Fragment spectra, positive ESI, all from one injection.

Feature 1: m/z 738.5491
120.967	1
135.117	1	C10H15+
306.286	1
461.213	1
551.500	1	C33H68NaO4+ (C7H9NO5 lost)
597.490	4	C39H65O4+ (CH12NNaO5 lost)
598.495	1
619.470	3
620.477	2
621.480	1
637.484	1
717.447	2
718.452	1
738.550	100	C40H77NNaO9+ precursor
Best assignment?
Tentative composition C40H77NNaO9+. Another ion of the same compound would help confirm this. (p = 0.72). Elutes at 10.0 min.

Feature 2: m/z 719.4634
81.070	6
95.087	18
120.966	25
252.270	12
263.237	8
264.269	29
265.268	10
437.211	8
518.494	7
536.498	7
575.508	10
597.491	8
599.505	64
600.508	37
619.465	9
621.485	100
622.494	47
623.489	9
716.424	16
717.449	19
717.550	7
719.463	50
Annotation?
Ion formula C39H69NaO8P+; adduct and structure open. Another ion of the same compound would help confirm this. Elutes at 10.2 min.

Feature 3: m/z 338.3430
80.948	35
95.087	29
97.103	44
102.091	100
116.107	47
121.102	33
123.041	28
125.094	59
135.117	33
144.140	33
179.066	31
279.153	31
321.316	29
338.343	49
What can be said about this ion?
Ion formula C22H44NO+; adduct and structure open. This scan alone may not settle the call. Elutes at 10.3 min.

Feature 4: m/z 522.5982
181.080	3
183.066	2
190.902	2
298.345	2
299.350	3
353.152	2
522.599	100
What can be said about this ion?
Tentative composition C36H76N+. Elutes at 10.3 min.

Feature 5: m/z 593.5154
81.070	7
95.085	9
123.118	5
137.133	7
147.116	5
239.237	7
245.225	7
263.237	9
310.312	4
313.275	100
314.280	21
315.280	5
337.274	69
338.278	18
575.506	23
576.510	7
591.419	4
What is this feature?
Ion formula C37H69O5+; adduct and structure open. Elutes at 10.6 min.

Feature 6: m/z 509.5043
225.229	4
226.216	17	C14H28NO+
253.266	12
254.249	100	C16H32NO+
255.251	16
271.274	29	C16H35N2O+
272.275	5
281.296	14	C18H37N2+
282.279	91	C18H36NO+
283.283	20
299.306	19	C18H39N2O+
300.311	5
310.311	16	C20H40NO+ (C12H25NO lost)
311.311	5
507.330	7
509.505	4	C32H65N2O2+ precursor
Identity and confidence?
[M+H]+ of C32H64N2O2; a weak lead is N-[2-(tetradecanoylamino)ethyl]hexadecanamide, CCCCCCCCCCCCCCCC(=O)NCCNC(=O)CCCCCCCCCCCCC or something close to it. Likely class: Fatty Acyls. (p = 0.50). Elutes at 11.1 min.
Ranked candidates for C32H64N2O2 [M+H]+: 50% N-[2-(tetradecanoylamino)ethyl]hexadecanamide, CCCCCCCCCCCCCCCC(=O)NCCNC(=O)CCCCCCCCCCCCC; 50% not listed

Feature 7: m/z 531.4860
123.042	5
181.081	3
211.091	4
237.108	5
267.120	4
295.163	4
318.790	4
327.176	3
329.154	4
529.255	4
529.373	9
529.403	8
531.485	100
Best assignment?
Ion formula C32H64N2NaO2+; adduct and structure open. Another ion of the same compound would help confirm this. Elutes at 11.2 min.

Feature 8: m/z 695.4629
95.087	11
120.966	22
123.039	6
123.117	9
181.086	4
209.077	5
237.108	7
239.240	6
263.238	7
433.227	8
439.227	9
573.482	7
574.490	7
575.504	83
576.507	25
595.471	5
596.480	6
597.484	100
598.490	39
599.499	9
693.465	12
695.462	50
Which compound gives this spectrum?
Ion formula C37H69NaO8P+; adduct and structure open. This scan alone may not settle the call. Elutes at 11.5 min.

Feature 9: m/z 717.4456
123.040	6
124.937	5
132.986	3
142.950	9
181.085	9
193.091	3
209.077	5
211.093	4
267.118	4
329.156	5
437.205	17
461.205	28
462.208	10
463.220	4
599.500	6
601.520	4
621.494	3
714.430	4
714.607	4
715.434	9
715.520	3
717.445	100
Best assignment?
Tentative composition C39H67NaO8P+. This scan alone may not settle the call. Elutes at 11.6 min.

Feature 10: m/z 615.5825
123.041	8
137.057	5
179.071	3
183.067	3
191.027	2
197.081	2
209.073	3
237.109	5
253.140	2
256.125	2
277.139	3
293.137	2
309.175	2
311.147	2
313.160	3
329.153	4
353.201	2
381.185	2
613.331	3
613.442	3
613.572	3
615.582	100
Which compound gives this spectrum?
Tentative composition C38H76N2NaO2+. Another ion of the same compound would help confirm this. Elutes at 11.7 min.

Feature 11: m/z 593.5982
123.042	6
181.084	6
265.101	4
293.141	5
295.155	5
309.328	29	C20H41N2+
310.312	100	C20H40NO+
311.314	19
327.338	40	C20H43N2O+
328.340	5
329.165	4
591.384	4
591.456	6
593.594	7	C38H77N2O2+ precursor
What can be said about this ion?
Tentative composition C38H77N2O2+. The call may need more than this one scan. (p = 0.73). Elutes at 11.8 min.
Ranked candidates for C38H76N2O2 [M+H]+: 41% CCCCCCCCCCCCCCCCCC(=O)NCCNC(=O)CCCCCCCCCCCCCCCCC; 59% not listed

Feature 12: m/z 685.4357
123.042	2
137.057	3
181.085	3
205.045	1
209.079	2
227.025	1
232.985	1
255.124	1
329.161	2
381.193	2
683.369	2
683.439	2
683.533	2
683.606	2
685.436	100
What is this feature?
Tentative composition C42H63NaO4P+. Another ion of the same compound would help confirm this. Elutes at 11.8 min.

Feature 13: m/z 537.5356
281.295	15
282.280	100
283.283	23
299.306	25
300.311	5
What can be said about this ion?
Ion formula C34H69N2O2+; adduct and structure open. Elutes at 11.9 min.

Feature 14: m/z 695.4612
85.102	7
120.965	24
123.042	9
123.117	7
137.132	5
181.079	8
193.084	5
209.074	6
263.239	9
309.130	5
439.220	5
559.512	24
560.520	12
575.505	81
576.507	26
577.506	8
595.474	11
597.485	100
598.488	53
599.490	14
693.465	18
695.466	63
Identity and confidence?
Ion formula C37H69NaO8P+; adduct and structure open. This scan alone may not settle the call. Elutes at 12.0 min.

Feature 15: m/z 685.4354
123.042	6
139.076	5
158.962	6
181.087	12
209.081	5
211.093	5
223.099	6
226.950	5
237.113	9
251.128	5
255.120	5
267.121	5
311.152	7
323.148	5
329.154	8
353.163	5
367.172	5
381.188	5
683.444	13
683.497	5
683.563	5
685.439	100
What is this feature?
Reads as siloxane background ion. This scan alone may not settle the call. (p = 0.93). Elutes at 12.4 min.

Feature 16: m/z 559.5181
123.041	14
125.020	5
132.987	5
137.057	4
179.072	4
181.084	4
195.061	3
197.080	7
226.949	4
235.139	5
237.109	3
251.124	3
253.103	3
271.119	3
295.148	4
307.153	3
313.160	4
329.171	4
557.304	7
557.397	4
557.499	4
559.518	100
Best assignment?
Tentative composition C36H67N2O2+. This scan alone may not settle the call. Elutes at 12.4 min.

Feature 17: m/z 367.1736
121.062	23	C6H10NaO+
123.042	65	C5H8NaO2+
162.995	44
179.069	39
183.062	28
184.977	27
193.086	41	C11H13O3+ (C6H15NaO4 lost)
209.079	65	C9H14NaO4+ (C8H14O3 lost)
221.114	36	C11H18NaO3+ (C6H10O4 lost)
223.096	26	C12H15O4+ (C5H13NaO3 lost)
235.099	29
237.112	100	C13H17O4+ (C4H11NaO3 lost)
251.125	25	C12H20NaO4+ (C5H8O3 lost)
252.125	24
293.178	23
309.174	26
365.157	47
365.193	49
367.174	57	C17H28NaO7+ precursor
Identity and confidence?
Tentative composition C17H28NaO7+. The call may need more than this one scan. (p = 0.65). Elutes at 12.6 min.

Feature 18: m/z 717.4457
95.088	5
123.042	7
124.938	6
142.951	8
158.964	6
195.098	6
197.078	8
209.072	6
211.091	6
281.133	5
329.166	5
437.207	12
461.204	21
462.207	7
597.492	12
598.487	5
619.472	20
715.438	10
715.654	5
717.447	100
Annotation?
Tentative composition C39H67NaO8P+. This scan alone may not settle the call. Elutes at 12.7 min.

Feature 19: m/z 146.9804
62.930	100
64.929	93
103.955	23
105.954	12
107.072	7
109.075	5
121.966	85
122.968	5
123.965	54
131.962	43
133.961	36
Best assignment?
Reads as inorganic or metal-containing ion. (p = 0.80). Elutes at 12.7 min.

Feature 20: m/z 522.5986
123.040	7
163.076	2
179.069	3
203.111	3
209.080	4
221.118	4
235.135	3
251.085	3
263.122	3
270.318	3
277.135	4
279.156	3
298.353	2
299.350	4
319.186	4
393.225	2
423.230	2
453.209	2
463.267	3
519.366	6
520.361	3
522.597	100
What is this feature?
Tentative composition C36H76N+. This scan alone may not settle the call. Elutes at 12.9 min.

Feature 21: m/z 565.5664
281.296	18	C18H37N2+
282.279	100	C18H36NO+
283.283	22
299.306	21	C18H39N2O+
300.310	6
309.327	15	C20H41N2+
310.312	84	C20H40NO+
311.313	25
327.337	23	C20H43N2O+
328.339	5
563.381	5
565.571	9	C36H73N2O2+ precursor
What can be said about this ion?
[M+H]+ of C36H72N2O2; a weak lead is N-[2-(hexadecanoylamino)ethyl]octadecanamide, CCCCCCCCCCCCCCCCCC(=O)NCCNC(=O)CCCCCCCCCCCCCCC or something close to it. (p = 0.52). Elutes at 13.0 min.
Ranked candidates for C36H72N2O2 [M+H]+: 43% N-[2-(hexadecanoylamino)ethyl]octadecanamide, CCCCCCCCCCCCCCCCCC(=O)NCCNC(=O)CCCCCCCCCCCCCCC; 57% not listed

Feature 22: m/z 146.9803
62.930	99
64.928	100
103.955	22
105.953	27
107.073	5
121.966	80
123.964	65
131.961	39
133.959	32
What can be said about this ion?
Reads as inorganic or metal-containing ion. (p = 0.80). Elutes at 13.2 min.

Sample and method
Source given for the study: food metagenome
Acquired on: maXis
Study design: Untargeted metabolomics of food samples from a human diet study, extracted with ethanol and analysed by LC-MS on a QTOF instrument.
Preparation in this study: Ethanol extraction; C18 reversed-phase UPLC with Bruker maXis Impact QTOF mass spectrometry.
Material: food
Extract: ethanol
Method: C18 RP-UPLC, Bruker maXis Impact QTOF
Data set: ONR - Human Diet - QTOF
Accession: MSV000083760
